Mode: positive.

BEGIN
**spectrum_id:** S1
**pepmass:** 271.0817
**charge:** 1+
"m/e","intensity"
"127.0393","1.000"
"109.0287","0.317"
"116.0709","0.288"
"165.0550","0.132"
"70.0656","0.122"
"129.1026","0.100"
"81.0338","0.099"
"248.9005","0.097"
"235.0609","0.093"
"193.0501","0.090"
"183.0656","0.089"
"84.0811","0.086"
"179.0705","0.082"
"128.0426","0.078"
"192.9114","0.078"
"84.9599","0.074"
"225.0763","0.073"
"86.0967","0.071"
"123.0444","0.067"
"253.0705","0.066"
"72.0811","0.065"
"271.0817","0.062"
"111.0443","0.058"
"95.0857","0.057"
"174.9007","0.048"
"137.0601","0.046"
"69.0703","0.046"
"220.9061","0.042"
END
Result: Precursor loses C6H10O5 to 109.0287. Small ions: 127.0393 C6H7O3+, 123.0444 C7H7O2+, 116.0709 C5H10NO2+, 111.0443 C6H7O2+, 109.0287 C6H5O2+, 95.0857 C7H11+, 84.0811 C5H10N+, 81.0338 C5H5O+, 70.0656 C4H8N+. tR 0.6 min.

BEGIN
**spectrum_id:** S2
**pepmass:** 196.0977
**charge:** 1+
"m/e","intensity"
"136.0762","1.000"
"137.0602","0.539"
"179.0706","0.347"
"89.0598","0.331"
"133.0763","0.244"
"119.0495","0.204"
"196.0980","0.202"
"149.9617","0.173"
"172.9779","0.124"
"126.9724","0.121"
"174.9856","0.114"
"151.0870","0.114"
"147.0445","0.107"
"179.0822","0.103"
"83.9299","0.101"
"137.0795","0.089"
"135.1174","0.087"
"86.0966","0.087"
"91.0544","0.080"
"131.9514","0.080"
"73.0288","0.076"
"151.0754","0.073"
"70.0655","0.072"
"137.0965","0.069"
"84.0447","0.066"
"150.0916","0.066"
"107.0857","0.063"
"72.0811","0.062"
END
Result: Composition C10H14NO3+; not identified further. A better scan would help confirm this. Confidence 0.97. tR 0.6 min.
Ranked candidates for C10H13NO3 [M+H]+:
  Tyrosine methyl ester, COC(=O)C(N)Cc1ccc(O)cc1: 24%
  none of these: 76%
Peak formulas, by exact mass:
  196.0980 precursor
  179.0706 C10H11O3+
  151.0754 C9H11O2+
  150.0916 C9H12NO+
  147.0445 C9H7O2+
  137.0965 C9H13O+
  137.0602 C8H9O2+
  136.0762 C8H10NO+
  119.0495 C8H7O+
  107.0857 C8H11+
  91.0544 C7H7+
  89.0598 C4H9O2+
  84.0447 C4H6NO+
  73.0288 C3H5O2+
  72.0811 C4H10N+
  70.0655 C4H8N+

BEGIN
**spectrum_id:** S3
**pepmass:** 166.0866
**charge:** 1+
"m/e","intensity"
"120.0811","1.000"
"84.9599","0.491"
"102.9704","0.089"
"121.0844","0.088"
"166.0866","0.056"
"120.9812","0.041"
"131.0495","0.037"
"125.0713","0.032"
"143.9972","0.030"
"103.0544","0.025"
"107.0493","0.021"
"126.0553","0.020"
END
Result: [M+H]+ of C9H11NO2, probably Phenylalanine, NC(Cc1ccccc1)C(=O)O. Confidence 0.88. tR 0.6 min.
Ranked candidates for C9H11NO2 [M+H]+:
  Phenylalanine, NC(Cc1ccccc1)C(=O)O: 88%
  none of these: 12%
Peak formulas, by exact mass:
  166.0866 precursor
  120.0811 C8H10N+ phenylalanine immonium

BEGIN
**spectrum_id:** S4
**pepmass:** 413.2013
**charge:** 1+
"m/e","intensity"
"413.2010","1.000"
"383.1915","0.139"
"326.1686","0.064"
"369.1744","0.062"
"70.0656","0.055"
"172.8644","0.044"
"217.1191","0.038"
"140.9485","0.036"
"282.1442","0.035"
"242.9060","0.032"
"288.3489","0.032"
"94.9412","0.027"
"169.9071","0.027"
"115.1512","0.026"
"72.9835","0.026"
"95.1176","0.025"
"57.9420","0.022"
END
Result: Best ion formula, uncertain: C16H30N4NaO7+. A better scan would help confirm this. Confidence 0.74. tR 0.7 min.
Peak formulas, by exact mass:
  413.2010 precursor
  383.1915 C15H28N4NaO6+
  369.1744 C14H26N4NaO6+
  326.1686 C13H25N3NaO5+
  217.1191 C9H17N2O4+
  70.0656 C4H8N+

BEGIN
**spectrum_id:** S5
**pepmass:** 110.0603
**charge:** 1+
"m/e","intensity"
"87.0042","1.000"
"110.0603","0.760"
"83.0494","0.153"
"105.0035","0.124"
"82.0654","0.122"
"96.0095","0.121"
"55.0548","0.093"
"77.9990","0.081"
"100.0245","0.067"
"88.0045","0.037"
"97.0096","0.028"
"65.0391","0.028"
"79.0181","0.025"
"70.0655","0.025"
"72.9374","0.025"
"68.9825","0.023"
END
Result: Best ion formula, uncertain: C6H8NO+. A better scan would help confirm this. Some main peaks are unassigned, so the spectrum may be mixed. tR 0.7 min.

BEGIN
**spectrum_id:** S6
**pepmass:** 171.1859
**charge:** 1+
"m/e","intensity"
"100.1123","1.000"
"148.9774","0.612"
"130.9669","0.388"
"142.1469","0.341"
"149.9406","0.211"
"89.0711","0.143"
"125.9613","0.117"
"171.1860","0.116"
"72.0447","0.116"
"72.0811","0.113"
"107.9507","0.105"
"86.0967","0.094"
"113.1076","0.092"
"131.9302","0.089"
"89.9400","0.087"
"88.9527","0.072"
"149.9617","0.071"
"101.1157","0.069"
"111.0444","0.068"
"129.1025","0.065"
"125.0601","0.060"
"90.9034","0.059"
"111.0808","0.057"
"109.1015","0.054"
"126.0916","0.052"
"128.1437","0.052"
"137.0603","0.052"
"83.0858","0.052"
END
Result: Ion C10H23N2+, likely [M+H]+ of C10H22N2; structure open. tR 0.7 min.

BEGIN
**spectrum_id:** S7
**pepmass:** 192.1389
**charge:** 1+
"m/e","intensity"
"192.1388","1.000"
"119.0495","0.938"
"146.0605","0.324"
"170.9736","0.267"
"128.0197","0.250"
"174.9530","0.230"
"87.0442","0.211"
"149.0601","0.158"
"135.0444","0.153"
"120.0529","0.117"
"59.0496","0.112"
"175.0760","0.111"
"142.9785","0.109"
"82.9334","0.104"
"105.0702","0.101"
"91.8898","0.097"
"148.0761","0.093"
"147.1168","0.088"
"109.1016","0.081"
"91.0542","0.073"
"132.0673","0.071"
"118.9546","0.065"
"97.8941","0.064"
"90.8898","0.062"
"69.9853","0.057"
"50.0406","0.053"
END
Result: Composition C12H18NO+; not identified further. tR 0.7 min.

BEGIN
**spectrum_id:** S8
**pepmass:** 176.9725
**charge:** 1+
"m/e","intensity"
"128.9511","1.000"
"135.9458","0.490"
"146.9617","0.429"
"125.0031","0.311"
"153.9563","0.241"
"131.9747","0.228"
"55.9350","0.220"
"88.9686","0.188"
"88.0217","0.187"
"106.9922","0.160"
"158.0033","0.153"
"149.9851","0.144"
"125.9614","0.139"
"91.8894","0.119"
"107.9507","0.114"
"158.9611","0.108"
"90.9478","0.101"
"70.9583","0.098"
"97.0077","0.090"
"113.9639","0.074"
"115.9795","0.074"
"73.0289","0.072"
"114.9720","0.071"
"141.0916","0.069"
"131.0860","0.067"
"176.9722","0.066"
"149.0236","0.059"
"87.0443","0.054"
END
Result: Reads as inorganic or metal-containing ion. Confidence 0.80. tR 0.7 min.

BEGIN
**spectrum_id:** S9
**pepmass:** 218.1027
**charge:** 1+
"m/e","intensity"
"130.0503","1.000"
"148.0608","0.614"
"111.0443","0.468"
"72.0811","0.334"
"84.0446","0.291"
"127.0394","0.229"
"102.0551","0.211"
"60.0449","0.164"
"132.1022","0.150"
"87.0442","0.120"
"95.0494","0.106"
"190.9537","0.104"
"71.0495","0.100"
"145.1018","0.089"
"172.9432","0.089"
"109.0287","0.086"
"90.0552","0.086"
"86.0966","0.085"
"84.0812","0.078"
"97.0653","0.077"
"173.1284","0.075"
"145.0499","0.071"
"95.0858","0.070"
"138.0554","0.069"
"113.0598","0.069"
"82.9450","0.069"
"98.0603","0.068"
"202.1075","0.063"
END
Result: [M+H]+ of C9H15NO5; best candidate, uncertain: 2-(butanoylamino)pentanedioic acid, CCCC(=O)NC(CCC(=O)O)C(=O)O. Class: Carboxylic acids and derivatives. Confidence 0.55. tR 0.7 min.
Ranked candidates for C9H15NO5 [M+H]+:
  2-(butanoylamino)pentanedioic acid, CCCC(=O)NC(CCC(=O)O)C(=O)O: 55%
  none of these: 45%
Peak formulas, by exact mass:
  148.0608 C5H10NO4+
  145.0499 C6H9O4+
  138.0554 C7H8NO2+
  132.1022 C6H14NO2+
  130.0503 C5H8NO3+
  127.0394 C6H7O3+
  113.0598 C6H9O2+
  111.0443 C6H7O2+
  109.0287 C6H5O2+
  102.0551 C4H8NO2+
  98.0603 C5H8NO+
  97.0653 C6H9O+
  95.0858 C7H11+
  95.0494 C6H7O+
  90.0552 C3H8NO2+
  87.0442 C4H7O2+
  86.0966 C5H12N+
  84.0812 C5H10N+
  84.0446 C4H6NO+
  72.0811 C4H10N+
  71.0495 C4H7O+
  60.0449 C2H6NO+

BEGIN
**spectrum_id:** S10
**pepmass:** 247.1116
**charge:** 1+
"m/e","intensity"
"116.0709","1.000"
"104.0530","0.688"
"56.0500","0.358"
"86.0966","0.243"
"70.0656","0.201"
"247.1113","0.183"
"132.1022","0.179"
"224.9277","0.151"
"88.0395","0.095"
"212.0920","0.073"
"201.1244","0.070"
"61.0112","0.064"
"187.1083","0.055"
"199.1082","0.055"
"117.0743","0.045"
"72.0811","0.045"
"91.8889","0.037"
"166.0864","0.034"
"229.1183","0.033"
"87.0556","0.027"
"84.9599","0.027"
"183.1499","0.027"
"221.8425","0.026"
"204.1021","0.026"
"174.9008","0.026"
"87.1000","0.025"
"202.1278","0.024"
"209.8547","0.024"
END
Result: [M+H]+ of C10H18N2O3S; probably Methionylproline, CSCCC(N)C(=O)N1CCCC1C(=O)O or a near isomer. Confidence 0.74. tR 0.8 min.
Ranked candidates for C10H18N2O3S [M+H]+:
  Methionylproline, CSCCC(N)C(=O)N1CCCC1C(=O)O: 74%
  none of these: 26%
Peak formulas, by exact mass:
  247.1113 precursor
  201.1244 C9H17N2O3+
  199.1082 C9H15N2O3+
  187.1083 C8H15N2O3+
  132.1022 C6H14NO2+
  116.0709 C5H10NO2+
  104.0530 C4H10NS+
  88.0395 C3H6NO2+
  86.0966 C5H12N+
  72.0811 C4H10N+
  70.0656 C4H8N+
  61.0112 C2H5S+
  56.0500 C3H6N+

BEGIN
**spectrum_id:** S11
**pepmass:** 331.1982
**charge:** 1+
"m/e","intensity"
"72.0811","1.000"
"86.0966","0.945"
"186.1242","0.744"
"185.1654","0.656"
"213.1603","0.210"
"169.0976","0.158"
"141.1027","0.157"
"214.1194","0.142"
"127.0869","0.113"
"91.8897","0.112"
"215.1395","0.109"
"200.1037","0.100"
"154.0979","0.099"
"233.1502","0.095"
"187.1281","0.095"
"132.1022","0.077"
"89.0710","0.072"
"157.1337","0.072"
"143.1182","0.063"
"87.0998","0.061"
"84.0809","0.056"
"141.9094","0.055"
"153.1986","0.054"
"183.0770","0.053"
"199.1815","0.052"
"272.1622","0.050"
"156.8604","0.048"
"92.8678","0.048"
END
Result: Tentatively Asn-Val-Val, CC(C)C(NC(=O)C(NC(=O)C(N)CC(N)=O)C(C)C)C(=O)O or a related isomer (C14H26N4O5, [M+H]+). Confidence 0.52. tR 0.8 min.
Ranked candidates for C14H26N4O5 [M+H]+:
  Asn-Val-Val, CC(C)C(NC(=O)C(NC(=O)C(N)CC(N)=O)C(C)C)C(=O)O: 37%
  none of these: 63%
Peak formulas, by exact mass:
  233.1502 C10H21N2O4+
  215.1395 C10H19N2O3+
  214.1194 C9H16N3O3+
  213.1603 C11H21N2O2+
  200.1037 C8H14N3O3+
  199.1815 C11H23N2O+
  186.1242 C8H16N3O2+
  185.1654 C10H21N2O+
  183.0770 C8H11N2O3+
  169.0976 C8H13N2O2+
  157.1337 C8H17N2O+
  154.0979 C7H12N3O+
  143.1182 C7H15N2O+
  141.1027 C7H13N2O+
  132.1022 C6H14NO2+
  127.0869 C6H11N2O+
  89.0710 C3H9N2O+
  86.0966 C5H12N+
  84.0809 C5H10N+
  72.0811 C4H10N+

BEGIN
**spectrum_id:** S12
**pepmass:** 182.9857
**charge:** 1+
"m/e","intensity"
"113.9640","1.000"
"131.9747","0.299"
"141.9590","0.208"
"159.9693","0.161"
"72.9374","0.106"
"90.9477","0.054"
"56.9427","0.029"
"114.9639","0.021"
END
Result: Reads as inorganic or metal-containing ion. Confidence 0.80. tR 0.8 min.

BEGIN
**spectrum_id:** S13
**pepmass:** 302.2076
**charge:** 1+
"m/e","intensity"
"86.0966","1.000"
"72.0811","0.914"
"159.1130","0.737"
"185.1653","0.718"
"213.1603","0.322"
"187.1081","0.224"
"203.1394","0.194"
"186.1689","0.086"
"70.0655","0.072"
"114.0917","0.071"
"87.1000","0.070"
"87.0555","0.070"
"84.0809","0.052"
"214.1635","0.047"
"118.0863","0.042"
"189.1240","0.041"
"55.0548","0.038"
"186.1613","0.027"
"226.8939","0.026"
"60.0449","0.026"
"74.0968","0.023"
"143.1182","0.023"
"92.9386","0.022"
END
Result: Tentatively Val-Ala-Ile, CCC(C)C(NC(=O)C(C)NC(=O)C(N)C(C)C)C(=O)O or a related isomer (C14H27N3O4, [M+H]+). Class: Polypeptides. Confidence 0.51. tR 0.8 min.
Peak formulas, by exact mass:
  213.1603 C11H21N2O2+
  203.1394 C9H19N2O3+
  189.1240 C8H17N2O3+
  187.1081 C8H15N2O3+
  185.1653 C10H21N2O+
  159.1130 C7H15N2O2+
  118.0863 C5H12NO2+
  114.0917 C6H12NO+
  87.0555 C3H7N2O+
  86.0966 C5H12N+
  84.0809 C5H10N+
  72.0811 C4H10N+
  70.0655 C4H8N+

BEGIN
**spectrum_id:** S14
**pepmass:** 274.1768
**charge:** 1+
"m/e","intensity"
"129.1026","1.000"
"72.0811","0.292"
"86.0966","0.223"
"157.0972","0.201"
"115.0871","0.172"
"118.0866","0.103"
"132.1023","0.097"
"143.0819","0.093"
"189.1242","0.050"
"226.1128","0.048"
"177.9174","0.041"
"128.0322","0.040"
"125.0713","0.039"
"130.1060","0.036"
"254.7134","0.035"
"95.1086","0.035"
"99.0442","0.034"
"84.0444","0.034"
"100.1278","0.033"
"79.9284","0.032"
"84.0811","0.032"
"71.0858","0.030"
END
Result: Tentatively Gly-Val-Val, CC(C)C(NC(=O)C(NC(=O)CN)C(C)C)C(=O)O or a related isomer (C12H23N3O4, [M+H]+). Confidence 0.55. tR 0.8 min.
Ranked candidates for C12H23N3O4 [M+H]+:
  Gly-Val-Val, CC(C)C(NC(=O)C(NC(=O)CN)C(C)C)C(=O)O: 55%
  none of these: 45%
Peak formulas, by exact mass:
  189.1242 C8H17N2O3+
  157.0972 C7H13N2O2+
  143.0819 C6H11N2O2+
  132.1023 C6H14NO2+
  129.1026 C6H13N2O+
  118.0866 C5H12NO2+
  115.0871 C5H11N2O+
  86.0966 C5H12N+
  72.0811 C4H10N+

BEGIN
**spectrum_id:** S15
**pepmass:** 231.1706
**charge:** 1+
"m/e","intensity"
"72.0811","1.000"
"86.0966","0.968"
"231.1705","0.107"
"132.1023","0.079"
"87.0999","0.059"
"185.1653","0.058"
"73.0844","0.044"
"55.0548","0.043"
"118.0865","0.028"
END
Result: Ion C11H23N2O3+, likely [M+H]+ of C11H22N2O3; structure open. Class: Carboxylic acids and derivatives. Confidence 0.97. tR 0.8 min.
Ranked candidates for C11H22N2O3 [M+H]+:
  Valylleucine, CC(C)CC(NC(=O)C(N)C(C)C)C(=O)O: 13%
  ValylIsoleucine, CCC(C)C(NC(=O)C(N)C(C)C)C(=O)O: 9%
  none of these: 78%
Peak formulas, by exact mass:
  231.1705 precursor
  185.1653 C10H21N2O+
  132.1023 C6H14NO2+
  86.0966 C5H12N+
  72.0811 C4H10N+
  55.0548 C4H7+

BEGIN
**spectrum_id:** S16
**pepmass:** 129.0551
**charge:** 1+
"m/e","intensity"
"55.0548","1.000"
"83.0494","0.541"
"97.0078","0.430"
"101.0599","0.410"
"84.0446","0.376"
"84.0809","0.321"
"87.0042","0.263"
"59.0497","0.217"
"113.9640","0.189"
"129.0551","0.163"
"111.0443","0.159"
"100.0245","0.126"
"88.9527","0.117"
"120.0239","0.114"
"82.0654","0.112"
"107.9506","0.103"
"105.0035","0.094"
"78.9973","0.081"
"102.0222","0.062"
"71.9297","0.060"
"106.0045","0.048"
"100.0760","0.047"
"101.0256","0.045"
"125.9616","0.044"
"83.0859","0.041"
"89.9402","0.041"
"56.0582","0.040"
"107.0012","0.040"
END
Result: Precursor loses H2O to 111.0443, CO to 101.0599, CH2O2 to 83.0494, C2H2O3 to 55.0548. Small ions: 111.0443 C6H7O2+, 101.0599 C5H9O2+, 84.0446 C4H6NO+, 83.0494 C5H7O+, 59.0497 C3H7O+, 55.0548 C4H7+. Possible markers: 84.0446 (glutamate or glutamine fragment). tR 0.8 min.

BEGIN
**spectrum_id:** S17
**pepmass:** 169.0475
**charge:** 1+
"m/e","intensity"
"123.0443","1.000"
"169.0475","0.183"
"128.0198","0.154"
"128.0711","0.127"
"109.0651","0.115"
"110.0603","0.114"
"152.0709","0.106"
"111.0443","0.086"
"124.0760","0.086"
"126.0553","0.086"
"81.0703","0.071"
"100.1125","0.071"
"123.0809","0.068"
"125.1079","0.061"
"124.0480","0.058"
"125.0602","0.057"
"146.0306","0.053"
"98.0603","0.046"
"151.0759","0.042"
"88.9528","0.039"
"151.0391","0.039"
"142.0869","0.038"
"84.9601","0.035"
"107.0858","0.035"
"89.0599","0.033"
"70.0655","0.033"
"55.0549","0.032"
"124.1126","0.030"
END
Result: Best ion formula, uncertain: C6H10NaO4+. A better scan would help confirm this. tR 0.8 min.

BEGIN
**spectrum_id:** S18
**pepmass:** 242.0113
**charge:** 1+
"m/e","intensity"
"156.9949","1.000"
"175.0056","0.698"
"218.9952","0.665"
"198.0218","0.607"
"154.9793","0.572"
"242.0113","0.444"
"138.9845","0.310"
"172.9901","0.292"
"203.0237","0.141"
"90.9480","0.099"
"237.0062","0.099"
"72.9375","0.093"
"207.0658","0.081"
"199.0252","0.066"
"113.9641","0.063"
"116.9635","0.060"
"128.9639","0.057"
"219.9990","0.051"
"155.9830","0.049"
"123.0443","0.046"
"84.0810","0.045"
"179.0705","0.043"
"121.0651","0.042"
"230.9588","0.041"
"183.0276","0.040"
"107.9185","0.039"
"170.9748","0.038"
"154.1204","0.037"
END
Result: Probably not a sample metabolite as such: iron adduct ion, FeC8H12NO4+. Confidence 0.91. tR 0.8 min.

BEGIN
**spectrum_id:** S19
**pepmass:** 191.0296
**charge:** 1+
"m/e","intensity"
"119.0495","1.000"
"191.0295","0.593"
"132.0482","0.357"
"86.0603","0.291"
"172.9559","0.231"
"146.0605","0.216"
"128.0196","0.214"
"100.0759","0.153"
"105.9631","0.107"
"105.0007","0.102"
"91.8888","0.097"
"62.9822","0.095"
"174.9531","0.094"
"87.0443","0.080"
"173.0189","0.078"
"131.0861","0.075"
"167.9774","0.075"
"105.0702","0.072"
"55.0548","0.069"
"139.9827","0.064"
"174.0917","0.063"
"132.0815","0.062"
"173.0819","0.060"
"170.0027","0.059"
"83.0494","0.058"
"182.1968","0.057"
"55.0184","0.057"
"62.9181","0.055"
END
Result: No annotation. tR 0.8 min.

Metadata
Species: Homo sapiens
Acquired on: Q Exactive
Preparation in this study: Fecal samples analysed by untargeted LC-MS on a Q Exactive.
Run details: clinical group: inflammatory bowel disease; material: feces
Study: IBD Stool Samples Metabolomics
